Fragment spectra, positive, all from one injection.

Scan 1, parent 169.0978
81.0700, 23 [C6H9+ (loss of C2H4N2O2)]
84.9598, 17
88.9528, 14
89.0711, 32 [C3H9N2O+ (loss of C5H4O)]
95.0493, 19 [C6H7O+ (loss of C2H6N2O)]
95.0854, 12 [C7H11+ (loss of CH2N2O2)]
96.0808, 20 [C6H10N+ (loss of C2H3NO2)]
97.0650, 17 [C6H9O+ (loss of C2H4N2O)]
98.0601, 204 [C5H8NO+ (loss of C3H5NO)]
109.0298, 11
109.0660, 11
111.0441, 27 [C6H7O2+ (loss of C2H6N2)]
113.1073, 13 [C6H13N2+ (loss of C2O2)]
113.9650, 12
123.0443, 35 [C7H7O2+ (loss of CH6N2)]
123.0818, 11
124.0758, 18 [C7H10NO+ (loss of CH3NO)]
125.0598, 15 [C7H9O2+ (loss of CH4N2)]
128.0707, 18 [C6H10NO2+ (loss of C2H3N)]
128.9711, 13
140.0708, 21 [C7H10NO2+ (loss of CH3N)]
141.0552, 14
141.1023, 63 [C7H13N2O+ (loss of CO)]
146.9822, 26
151.0394, 13
152.0727, 30
155.0580, 28
169.0973, 1000 [C8H13N2O2+ precursor]
Annotation: Likely formula C8H12N2O2 ([M+H]+, ion C8H13N2O2+). Retention time: 30 s.

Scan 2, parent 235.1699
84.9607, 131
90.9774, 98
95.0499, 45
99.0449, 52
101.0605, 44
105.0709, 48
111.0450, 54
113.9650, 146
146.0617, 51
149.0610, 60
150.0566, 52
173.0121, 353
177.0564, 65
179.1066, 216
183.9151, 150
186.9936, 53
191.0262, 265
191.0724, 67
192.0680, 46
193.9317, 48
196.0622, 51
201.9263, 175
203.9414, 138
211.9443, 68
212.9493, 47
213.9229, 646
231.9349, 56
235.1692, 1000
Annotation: Best ion formula, uncertain: C15H23O2+. A better scan would help confirm this. Much of the strong signal is not assigned to this ion. Retention time: 31 s.

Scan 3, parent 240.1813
84.9603, 20
89.0598, 549 [C4H9O2+]
90.0630, 34
107.0705, 60 [C4H11O3+ (piece *OCCOCCO)]
133.0860, 345
134.0898, 19
148.0374, 18
151.0967, 65 [C6H15O4+ (piece *OCCOCCOCCO)]
158.9975, 15
161.0124, 15
173.0118, 41
177.1123, 82 [C8H17O4+ (loss of C2H9NO)]
191.0227, 43
194.9437, 22
195.0651, 15
195.1229, 1000 [C8H19O5+ (loss of C2H7N)]
196.1263, 117
205.0025, 17
217.9598, 15
219.0176, 21
223.0931, 11
237.0279, 26
Annotation: Likely 3,6,9,12-Tetraoxatetradecan-1-ol, CCOCCOCCOCCOCCO (C10H22O5, [M+NH4]+). Class: Organooxygen compounds. Retention time: 31 s.
Chance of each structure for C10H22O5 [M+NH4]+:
  3,6,9,12-Tetraoxatetradecan-1-ol, CCOCCOCCOCCOCCO (0.73)
  none of these (0.27)

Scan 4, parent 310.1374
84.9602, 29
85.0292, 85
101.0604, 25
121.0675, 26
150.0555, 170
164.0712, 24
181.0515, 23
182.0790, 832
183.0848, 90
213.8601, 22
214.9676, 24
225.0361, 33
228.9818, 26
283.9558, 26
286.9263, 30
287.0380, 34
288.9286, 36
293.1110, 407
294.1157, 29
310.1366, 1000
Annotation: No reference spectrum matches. Ranked ion formulas (unconfirmed): C12H21N3NaO5+ (score 0.51, explains 62%). Top candidate: [M+Na]+ of C12H21N3O5. Assuming C12H21N3NaO5+: assigned ions: 293.1110 C12H18N2NaO5+, 182.0790 C7H13NNaO3+, 150.0555 C8H8NO2+, 85.0292 C4H5O2+. Precursor loses NH3 to 293.1110. Retention time: 32 s.

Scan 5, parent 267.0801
78.9278, 43
84.9603, 85
85.0287, 49 [C4H5O2+]
95.0862, 183 [C7H11+]
100.0983, 48
111.0451, 96 [C6H7O2+]
111.9619, 48
113.0243, 103 [C5H5O3+]
113.9646, 74 [C3NO2S+]
119.0244, 46
120.8989, 55
121.0285, 1000 [C7H5O2+]
122.0324, 64
131.9756, 53 [C3H2NO3S+]
133.0672, 63
136.0636, 275 [C7H8N2O+•]
152.0582, 68
157.1039, 53
161.0619, 111
203.0817, 216 [C11H11N2O2+ (loss of CH4OS)]
205.0873, 61
216.8933, 108
234.9054, 70
244.8884, 261
249.0044, 61
Annotation: Best ion formula, uncertain: C12H15N2O3S+. Retention time: 32 s.
Chance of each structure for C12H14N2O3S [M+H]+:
  CCOC(=O)C1=C(C)NC(=S)NC1c1ccco1 (0.10)
  none of these (0.90)

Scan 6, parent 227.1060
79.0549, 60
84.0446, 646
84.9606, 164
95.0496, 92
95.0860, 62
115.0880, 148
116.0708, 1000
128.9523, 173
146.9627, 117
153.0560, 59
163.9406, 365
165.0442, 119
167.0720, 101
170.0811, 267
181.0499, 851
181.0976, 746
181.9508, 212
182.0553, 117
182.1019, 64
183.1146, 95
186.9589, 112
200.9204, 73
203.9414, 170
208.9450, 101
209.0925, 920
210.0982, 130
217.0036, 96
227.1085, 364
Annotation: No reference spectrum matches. Formula: undetermined. Small ions: 95.0860 C7H11+, 95.0496 C6H7O+, 79.0549 C6H7+. Retention time: 33 s.

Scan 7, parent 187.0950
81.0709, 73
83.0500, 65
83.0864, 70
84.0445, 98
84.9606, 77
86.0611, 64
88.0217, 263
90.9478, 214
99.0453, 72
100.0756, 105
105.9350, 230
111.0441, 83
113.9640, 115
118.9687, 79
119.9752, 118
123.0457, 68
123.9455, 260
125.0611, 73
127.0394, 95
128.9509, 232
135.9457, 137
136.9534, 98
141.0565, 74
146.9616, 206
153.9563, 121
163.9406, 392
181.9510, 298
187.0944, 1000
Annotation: Likely inorganic or metal-containing ion. Retention time: 34 s.

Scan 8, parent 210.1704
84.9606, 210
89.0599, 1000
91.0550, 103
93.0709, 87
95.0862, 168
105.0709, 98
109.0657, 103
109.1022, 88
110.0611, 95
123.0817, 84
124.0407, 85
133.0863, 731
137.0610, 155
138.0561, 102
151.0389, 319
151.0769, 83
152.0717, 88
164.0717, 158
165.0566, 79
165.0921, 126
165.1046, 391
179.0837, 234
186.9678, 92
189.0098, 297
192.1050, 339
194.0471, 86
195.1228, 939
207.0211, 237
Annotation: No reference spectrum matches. Formula: undetermined. Retention time: 34 s.

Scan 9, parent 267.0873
81.0707, 48 [C6H9+]
84.9606, 133
91.0545, 41 [C7H7+]
93.0710, 40
95.0861, 59 [C7H11+]
113.0245, 191
113.9647, 44
121.0286, 1000 [C7H5O2+]
122.0326, 75
123.0453, 37
133.0660, 39
136.0633, 130
137.0604, 55 [C8H9O2+]
151.0763, 38
161.0992, 37
174.1487, 33
203.0724, 45
208.8730, 31
209.0093, 42 [C9H5O6+ (loss of C4H10)]
220.9096, 146
223.0628, 48
244.8904, 134
245.9867, 37
248.9036, 48
249.0797, 147
Annotation: Likely formula C13H14O6 ([M+H]+, ion C13H15O6+). Retention time: 35 s.

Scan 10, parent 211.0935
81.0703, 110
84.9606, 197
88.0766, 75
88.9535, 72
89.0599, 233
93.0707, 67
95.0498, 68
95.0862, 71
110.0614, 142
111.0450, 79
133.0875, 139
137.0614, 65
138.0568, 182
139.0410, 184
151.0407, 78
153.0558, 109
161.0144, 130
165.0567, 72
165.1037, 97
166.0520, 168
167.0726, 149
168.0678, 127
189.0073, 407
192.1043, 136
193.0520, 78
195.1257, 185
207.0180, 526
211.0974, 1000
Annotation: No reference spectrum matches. Formula: undetermined. Small ions: 95.0862 C7H11+, 89.0599 C4H9O2+, 81.0703 C6H9+. Retention time: 36 s.

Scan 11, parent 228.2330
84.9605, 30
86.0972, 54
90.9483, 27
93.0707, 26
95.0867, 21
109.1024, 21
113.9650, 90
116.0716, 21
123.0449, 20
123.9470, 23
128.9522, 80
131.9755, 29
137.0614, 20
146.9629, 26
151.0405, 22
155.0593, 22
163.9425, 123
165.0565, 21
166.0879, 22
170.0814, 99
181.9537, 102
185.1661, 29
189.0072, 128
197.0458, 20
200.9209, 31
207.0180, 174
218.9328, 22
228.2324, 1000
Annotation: Best ion formula, uncertain: C14H30NO+. A better scan would help confirm this. Retention time: 36 s.

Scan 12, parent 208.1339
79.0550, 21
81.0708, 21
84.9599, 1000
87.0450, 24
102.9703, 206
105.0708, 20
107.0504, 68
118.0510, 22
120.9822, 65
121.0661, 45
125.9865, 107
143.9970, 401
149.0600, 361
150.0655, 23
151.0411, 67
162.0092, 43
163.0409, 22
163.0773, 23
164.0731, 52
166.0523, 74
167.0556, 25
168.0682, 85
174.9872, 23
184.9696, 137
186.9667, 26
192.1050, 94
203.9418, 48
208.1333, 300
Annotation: Best ion formula, uncertain: C12H18NO2+. Much of the strong signal is not assigned to this ion. Retention time: 37 s.

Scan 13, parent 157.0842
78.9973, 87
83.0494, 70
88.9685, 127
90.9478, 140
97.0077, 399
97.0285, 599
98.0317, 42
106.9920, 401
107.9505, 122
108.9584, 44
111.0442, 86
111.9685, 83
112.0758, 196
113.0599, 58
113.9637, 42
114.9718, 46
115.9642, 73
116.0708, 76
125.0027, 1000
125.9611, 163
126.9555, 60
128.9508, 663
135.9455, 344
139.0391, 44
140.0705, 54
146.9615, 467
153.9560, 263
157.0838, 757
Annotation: Best ion formula, uncertain: C6H14NaO3+. The call may need more than this one scan. Much of the strong signal is not assigned to this ion. Retention time: 37 s.

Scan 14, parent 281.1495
84.9606, 28
107.0498, 17 [C7H7O+]
121.0299, 66
123.0801, 25 [C8H11O+]
133.0665, 15
134.0619, 73
147.0825, 14
149.0618, 13
155.0328, 38
166.0878, 22
175.0780, 15
176.0716, 13 [C10H10NO2+]
187.1175, 12
216.9530, 14
220.0346, 13
235.1449, 229 [C13H19N2O2+ (loss of CH2O2)]
281.1496, 1000 [C14H21N2O4+ precursor]
Annotation: Likely formula C14H20N2O4 ([M+H]+, ion C14H21N2O4+). A better scan would help confirm this. Retention time: 37 s.

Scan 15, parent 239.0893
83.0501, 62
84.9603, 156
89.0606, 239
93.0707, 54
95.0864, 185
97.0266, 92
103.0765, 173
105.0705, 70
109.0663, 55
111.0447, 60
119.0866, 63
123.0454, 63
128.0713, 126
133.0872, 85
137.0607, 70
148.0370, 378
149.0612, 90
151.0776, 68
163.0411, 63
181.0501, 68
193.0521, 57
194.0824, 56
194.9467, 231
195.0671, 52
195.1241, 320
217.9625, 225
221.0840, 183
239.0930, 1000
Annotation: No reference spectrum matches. Formula: undetermined. Small ions: 128.0713 C6H10NO2+, 111.0447 C6H7O2+, 95.0864 C7H11+, 93.0707 C7H9+. Retention time: 38 s.

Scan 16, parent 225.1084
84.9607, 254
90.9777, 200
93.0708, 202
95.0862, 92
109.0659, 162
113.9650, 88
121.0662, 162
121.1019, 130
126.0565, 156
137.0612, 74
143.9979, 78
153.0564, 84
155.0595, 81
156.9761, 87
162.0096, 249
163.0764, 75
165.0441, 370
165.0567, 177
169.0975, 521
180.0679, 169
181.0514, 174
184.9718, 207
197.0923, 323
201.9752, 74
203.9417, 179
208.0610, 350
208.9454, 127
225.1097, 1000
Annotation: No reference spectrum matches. Formula: undetermined. Retention time: 38 s.

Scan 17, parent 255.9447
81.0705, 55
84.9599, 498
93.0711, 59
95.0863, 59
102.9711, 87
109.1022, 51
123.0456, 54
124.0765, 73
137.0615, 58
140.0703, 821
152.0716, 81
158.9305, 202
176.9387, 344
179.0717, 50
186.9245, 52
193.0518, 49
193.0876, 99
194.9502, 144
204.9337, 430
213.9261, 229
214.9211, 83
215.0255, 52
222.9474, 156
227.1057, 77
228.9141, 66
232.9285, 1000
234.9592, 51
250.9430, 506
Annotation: Likely inorganic or metal-containing ion. Retention time: 38 s.

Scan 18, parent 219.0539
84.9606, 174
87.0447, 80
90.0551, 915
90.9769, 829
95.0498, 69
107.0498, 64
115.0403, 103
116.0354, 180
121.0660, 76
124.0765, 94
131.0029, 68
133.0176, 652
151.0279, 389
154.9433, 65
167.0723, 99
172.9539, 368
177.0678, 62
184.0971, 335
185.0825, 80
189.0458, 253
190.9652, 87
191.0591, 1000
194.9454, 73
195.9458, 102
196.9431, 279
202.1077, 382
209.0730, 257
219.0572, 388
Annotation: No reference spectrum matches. Formula: undetermined. Precursor loses CO to 191.0591. Small ions: 124.0765 C7H10NO+, 107.0498 C7H7O+, 95.0498 C6H7O+, 90.0551 C3H8NO2+, 87.0447 C4H7O2+. Retention time: 39 s.

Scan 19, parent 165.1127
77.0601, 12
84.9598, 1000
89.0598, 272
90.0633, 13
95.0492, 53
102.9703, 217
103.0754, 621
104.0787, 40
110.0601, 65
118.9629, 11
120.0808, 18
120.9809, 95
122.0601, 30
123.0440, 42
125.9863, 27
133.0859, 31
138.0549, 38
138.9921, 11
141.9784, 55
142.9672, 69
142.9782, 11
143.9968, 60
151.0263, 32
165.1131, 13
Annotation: Composition C7H17O4+; not identified further. Much of the strong signal is not assigned to this ion. Retention time: 39 s.

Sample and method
Organism or sample type: Zea mays with Bacillus subtilis
Mass spectrometer: Q-Exactive
Preparation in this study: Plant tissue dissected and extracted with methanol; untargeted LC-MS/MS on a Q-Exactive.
Treatment: Bacillus subtilis inoculation
Material: corn plant tissue
Extract: methanol
Project: Corn-Bacillus Interaction V
